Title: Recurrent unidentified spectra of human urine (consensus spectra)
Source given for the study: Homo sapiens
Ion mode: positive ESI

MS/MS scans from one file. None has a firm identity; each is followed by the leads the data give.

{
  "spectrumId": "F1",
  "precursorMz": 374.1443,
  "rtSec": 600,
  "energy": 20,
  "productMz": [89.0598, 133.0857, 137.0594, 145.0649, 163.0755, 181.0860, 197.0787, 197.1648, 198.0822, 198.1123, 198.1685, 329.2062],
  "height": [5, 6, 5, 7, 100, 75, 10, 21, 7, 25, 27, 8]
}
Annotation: Losses from the precursor: C6H8O6 to 198.1123. Low-mass fragments fit 133.0857 C6H13O3+, 89.0598 C4H9O2+. Candidate ion formulas, none certain: C16H24NO9+, score 0.26. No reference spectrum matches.

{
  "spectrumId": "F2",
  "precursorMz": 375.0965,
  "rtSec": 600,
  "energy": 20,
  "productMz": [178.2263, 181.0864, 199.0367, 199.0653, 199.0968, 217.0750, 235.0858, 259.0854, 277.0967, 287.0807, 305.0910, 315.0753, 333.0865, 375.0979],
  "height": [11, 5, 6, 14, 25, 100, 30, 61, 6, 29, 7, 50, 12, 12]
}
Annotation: Losses from the precursor: C2H2O to 333.0865, C2H4O2 to 315.0753, C6H8O6 to 199.0653. Formula: undetermined. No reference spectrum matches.

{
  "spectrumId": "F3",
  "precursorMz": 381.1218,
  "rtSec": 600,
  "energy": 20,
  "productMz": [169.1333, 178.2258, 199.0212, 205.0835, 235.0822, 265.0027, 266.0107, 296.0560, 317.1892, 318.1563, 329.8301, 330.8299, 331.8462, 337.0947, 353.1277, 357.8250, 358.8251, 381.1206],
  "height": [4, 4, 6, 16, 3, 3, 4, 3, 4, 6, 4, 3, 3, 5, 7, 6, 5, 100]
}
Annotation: Losses from the precursor: CO to 353.1277. Low-mass fragments fit 169.1333 C9H17N2O+. Formula: undetermined. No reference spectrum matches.
